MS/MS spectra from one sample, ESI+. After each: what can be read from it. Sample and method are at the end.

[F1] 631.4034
254.1500 100 C12H20N3O3+
86.0966 59 C5H12N+
385.2447 51
272.1605 33 C12H22N3O4+
134.0814 33 C5H12NO3+
155.0814 26 C7H11N2O2+
480.3200 24
199.1805 24 C11H23N2O+
367.2337 17
498.3284 15 C24H44N5O6+
86.0600 14 C4H8NO+
357.2495 14 C17H33N4O4+
185.1645 13 C10H21N2O+
173.0924 12 C7H13N2O3+
227.1755 12 C12H23N2O2+
268.1659 11 C13H22N3O3+
201.1231 11 C9H17N2O3+
213.1595 10 C11H21N2O2+
209.1290 10 C11H17N2O2+
340.2242 9 C17H30N3O4+
120.0809 5 C8H10N+
409.2812 5
314.2073 5 C15H28N3O4+
116.0705 5 C5H10NO2+
127.0867 4 C6H11N2O+
381.2491 4
470.3345 4
173.1290 4
226.1187 3
227.1397 3
296.1948 3
145.0970 3
539.8564 3
453.3042 3
84.0808 3
229.1551 3
Result: Best ion formula, uncertain: C29H55N6O9+. Elutes at 5.3 min.

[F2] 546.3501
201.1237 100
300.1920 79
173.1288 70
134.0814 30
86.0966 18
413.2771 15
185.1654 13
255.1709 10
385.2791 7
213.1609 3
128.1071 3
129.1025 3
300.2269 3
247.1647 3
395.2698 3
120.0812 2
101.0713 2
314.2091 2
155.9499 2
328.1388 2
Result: Small ions: 173.1288 C8H17N2O2+, 134.0814 C5H12NO3+, 86.0966 C5H12N+. Formula: undetermined. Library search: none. Elutes at 4.9 min.

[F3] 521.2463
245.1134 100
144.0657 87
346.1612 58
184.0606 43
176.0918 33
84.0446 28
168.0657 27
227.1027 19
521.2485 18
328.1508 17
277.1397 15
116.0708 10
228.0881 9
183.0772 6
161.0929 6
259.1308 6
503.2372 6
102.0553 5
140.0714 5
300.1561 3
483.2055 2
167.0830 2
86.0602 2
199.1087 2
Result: Small ions: 168.0657 C8H10NO3+, 144.0657 C6H10NO3+, 116.0708 C5H10NO2+, 102.0553 C4H8NO2+, 84.0446 C4H6NO+. Tentative formulas, best first: C21H37N4O11+ (87% of fragment height). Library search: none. Elutes at 3.0 min.

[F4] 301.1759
170.1178 100 C9H16NO2+
301.1757 23 C14H25N2O5+ precursor
140.0708 14 C7H10NO2+
213.1241 11 C10H17N2O3+ loss of C4H8O2
283.1292 6
82.0653 6 C5H8N+
168.0658 6 C8H10NO3+
98.0603 3
116.0706 3
110.0604 3
101.0598 2
Result: Best ion formula, uncertain: C14H25N2O5+. This ion alone may not settle the call. Elutes at 3.0 min.

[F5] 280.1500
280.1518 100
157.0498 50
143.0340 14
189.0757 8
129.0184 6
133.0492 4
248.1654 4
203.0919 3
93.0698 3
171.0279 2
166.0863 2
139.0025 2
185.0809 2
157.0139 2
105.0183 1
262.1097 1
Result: Small ions: 93.0698 C7H9+. Formula: undetermined. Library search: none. Elutes at 5.8 min.

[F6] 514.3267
201.1237 100 C9H17N2O3+
173.1288 81 C8H17N2O2+
300.1918 52 C14H26N3O4+
314.2074 48 C15H28N3O4+
86.0966 47 C5H12N+
185.1652 44 C10H21N2O+
213.1599 34 C11H21N2O2+
215.1397 23 C10H19N2O3+
413.2751 10 C20H37N4O5+
197.1289 7 C10H17N2O2+
101.0710 6 C4H9N2O+
255.1710 6 C13H23N2O3+
128.1071 5 C7H14NO+
479.1471 3
401.1211 3
84.0447 3
146.1180 2
258.1531 2
257.1503 2
385.2840 2
129.1025 2
Result: Likely formula C24H43N5O7 ([M+H]+, ion C24H44N5O7+). Likely class: Carboxylic acids and derivatives. Elutes at 4.8 min.

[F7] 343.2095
343.2106 100 C14H27N6O4+ precursor
127.0867 34 C6H11N2O+
155.0819 18 C7H11N2O2+
326.1828 9 C14H24N5O4+ loss of NH3
172.1086 7 C7H14N3O2+
130.0865 7 C6H12NO2+
203.1031 6 C8H15N2O4+
229.1309 6
227.1419 6
225.1263 5
86.0607 5 C4H8NO+
134.9524 5
266.2892 5
325.1957 4
116.9695 4
171.0526 4 C7H9NO4+•
113.0707 4 C5H9N2O+
Result: Best ion formula, uncertain: C14H27N6O4+. Elutes at 0.9 min.
Candidates for C14H26N6O4 [M+H]+, with the chance of each: COC(=O)C(CCCN=C(N)N)NC(=O)C1CCCN1C(=O)CN (in silico) 11%; other 89%

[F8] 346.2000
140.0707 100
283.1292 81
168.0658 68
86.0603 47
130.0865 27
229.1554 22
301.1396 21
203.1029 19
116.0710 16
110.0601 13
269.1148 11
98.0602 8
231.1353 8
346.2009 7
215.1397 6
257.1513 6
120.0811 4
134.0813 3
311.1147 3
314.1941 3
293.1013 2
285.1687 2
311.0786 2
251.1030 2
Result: Small ions: 168.0658 C8H10NO3+, 140.0707 C7H10NO2+, 130.0865 C6H12NO2+, 116.0710 C5H10NO2+, 110.0601 C6H8NO+, 98.0602 C5H8NO+, 86.0603 C4H8NO+. Formula: undetermined. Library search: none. Elutes at 3.0 min.

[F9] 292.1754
128.0707 100 C6H10NO2+
242.1389 72 C12H20NO4+ loss of CH6O2
260.1493 25 C12H22NO5+ loss of CH4O
110.0602 16 C6H8NO+
146.0814 15 C6H12NO3+
111.0442 11 C6H7O2+
100.0757 9 C5H10NO+
132.1020 6 C6H14NO2+
82.0653 5 C5H8N+
84.0446 3
83.0492 3
86.0604 2
Result: Likely formula C13H25NO6 ([M+H]+, ion C13H26NO6+). Elutes at 4.6 min.

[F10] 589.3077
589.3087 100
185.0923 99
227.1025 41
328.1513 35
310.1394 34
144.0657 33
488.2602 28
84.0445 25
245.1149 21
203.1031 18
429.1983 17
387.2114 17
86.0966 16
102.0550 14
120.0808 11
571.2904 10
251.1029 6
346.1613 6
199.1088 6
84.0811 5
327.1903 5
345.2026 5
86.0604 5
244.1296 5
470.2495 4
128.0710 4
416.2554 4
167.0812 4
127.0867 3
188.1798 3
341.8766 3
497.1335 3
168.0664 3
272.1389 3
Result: Small ions: 144.0657 C6H10NO3+, 120.0808 C8H10N+, 102.0550 C4H8NO2+, 86.0966 C5H12N+, 84.0811 C5H10N+, 84.0445 C4H6NO+. Formula: undetermined. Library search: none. Elutes at 5.5 min.

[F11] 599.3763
86.0966 100 C5H12N+
254.1495 75 C12H20N3O3+
328.2238 44 C16H30N3O4+
199.1801 41 C11H23N2O+
385.2447 30 C18H33N4O5+
227.1755 30 C12H23N2O2+
215.1393 27 C10H19N2O3+
272.1608 24 C12H22N3O4+
120.0810 13 C8H10N+
480.3183 13 C24H42N5O5+
155.0818 12 C7H11N2O2+
357.2495 11 C17H33N4O4+
173.0918 11 C7H13N2O3+
213.1603 10 C11H21N2O2+
145.0977 9 C6H13N2O2+
86.0599 8 C4H8NO+
185.1643 8 C10H21N2O+
498.3266 7
381.2540 7
576.1594 7
199.1644 6
331.2046 6
120.1247 6
84.0808 6 C5H10N+
470.3237 6 C24H44N3O6+
84.0443 6 C4H6NO+
415.9385 6
220.8336 5
102.0544 5 C4H8NO2+
Result: Likely formula C28H50N6O8 ([M+H]+, ion C28H51N6O8+). Elutes at 5.3 min.

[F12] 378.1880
134.0813 100 C5H12NO3+
184.0610 58 C8H10NO4+
144.0658 41 C6H10NO3+
245.1135 32 C10H17N2O5+
277.1396 31 C11H21N2O6+
378.1880 30 C15H28N3O8+ precursor
84.0446 22 C4H6NO+
227.1031 22 C10H15N2O4+
116.0708 18 C5H10NO2+
346.1613 17 C14H24N3O7+ loss of CH4O
259.1297 14 C11H19N2O5+
360.1782 12 C15H26N3O7+ loss of H2O
168.0660 12 C8H10NO3+
140.0705 12 C7H10NO2+
328.1509 10 C14H22N3O6+ loss of CH6O2
129.0185 9 C5H5O4+
200.0923 8 C9H14NO4+
260.1137 7 C11H18NO6+
102.0552 6 C4H8NO2+
185.0804 6 C9H13O4+
311.1238 3
88.0394 3
293.1142 3
183.0766 2
195.0781 2
342.1673 2
209.0919 2
Result: Likely formula C15H27N3O8 ([M+H]+, ion C15H28N3O8+). Elutes at 1.5 min.

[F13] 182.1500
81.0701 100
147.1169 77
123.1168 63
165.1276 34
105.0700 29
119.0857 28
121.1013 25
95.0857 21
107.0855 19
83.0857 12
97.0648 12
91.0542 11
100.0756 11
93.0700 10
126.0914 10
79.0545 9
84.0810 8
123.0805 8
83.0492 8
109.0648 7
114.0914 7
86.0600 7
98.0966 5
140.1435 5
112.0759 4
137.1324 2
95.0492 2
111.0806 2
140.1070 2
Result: Formula: undetermined. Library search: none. Elutes at 5.4 min.

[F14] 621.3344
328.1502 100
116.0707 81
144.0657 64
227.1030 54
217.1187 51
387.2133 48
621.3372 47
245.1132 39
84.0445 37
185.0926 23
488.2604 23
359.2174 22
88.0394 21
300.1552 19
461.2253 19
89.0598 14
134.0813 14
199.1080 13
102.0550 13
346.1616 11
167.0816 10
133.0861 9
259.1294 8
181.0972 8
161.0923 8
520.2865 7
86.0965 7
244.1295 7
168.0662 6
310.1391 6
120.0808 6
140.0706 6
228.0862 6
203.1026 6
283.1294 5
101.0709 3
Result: Small ions: 168.0662 C8H10NO3+, 167.0816 C8H11N2O2+, 161.0923 C6H13N2O3+, 144.0657 C6H10NO3+, 140.0706 C7H10NO2+, 134.0813 C5H12NO3+, 133.0861 C6H13O3+, 120.0808 C8H10N+, 116.0707 C5H10NO2+, 102.0550 C4H8NO2+, 89.0598 C4H9O2+, 88.0394 C3H6NO2+, 86.0965 C5H12N+, 84.0445 C4H6NO+. Tentative formulas, best first: C27H49N4O12+ (100% of fragment height). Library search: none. Elutes at 5.5 min.

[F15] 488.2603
185.0923 100 C8H13N2O3+
310.1395 27 C14H20N3O5+
488.2619 23 C22H38N3O9+ precursor
227.1033 19 C10H15N2O4+
387.2131 18 C18H31N2O7+
203.1028 17 C8H15N2O4+
327.1917 15 C16H27N2O5+
102.0551 11 C4H8NO2+
245.1135 7 C10H17N2O5+
84.0447 7 C4H6NO+
144.0656 7 C6H10NO3+
199.1081 6 C9H15N2O3+
181.0972 6 C9H13N2O2+
345.2012 5 C16H29N2O6+
251.1023 5 C12H15N2O4+
169.0972 5 C8H13N2O2+
328.1512 4 C14H22N3O6+
168.0660 4
209.0930 3
309.1816 3
311.1236 3
226.1449 3
Result: Best ion formula, uncertain: C22H38N3O9+. Elutes at 5.4 min.

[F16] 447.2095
144.0657 100 C6H10NO3+
346.1613 95 C14H24N3O7+
245.1137 94 C10H17N2O5+
447.2076 87 C18H31N4O9+ precursor
203.1029 82 C8H15N2O4+
185.0923 47 C8H13N2O3+
84.0447 43 C4H6NO+
168.0661 22 C8H10NO3+
227.1033 19 C10H15N2O4+
228.0871 19 C10H14NO5+
102.0550 18 C4H8NO2+
328.1496 13 C14H22N3O6+
429.1965 11
140.0709 7 C7H10NO2+
300.1555 4 C13H22N3O5+
299.2043 3
146.1306 3
340.9564 3
287.9564 3
111.8882 3
195.1120 3
Result: Best ion formula, uncertain: C18H31N4O9+. Elutes at 1.0 min.

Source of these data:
Source given for the study: environmental samples
Acquired on: Q Exactive
Study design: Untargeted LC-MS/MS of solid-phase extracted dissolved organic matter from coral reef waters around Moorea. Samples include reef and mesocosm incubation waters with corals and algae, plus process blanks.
Setting: coral reef, Moorea
Extract: solid-phase extraction (PPL)
Material: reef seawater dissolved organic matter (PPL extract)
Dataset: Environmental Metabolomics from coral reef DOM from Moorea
Keywords: DOM, Coral Reef, Moorea, Diossolved Organic Matter, Environmental Metabolomics
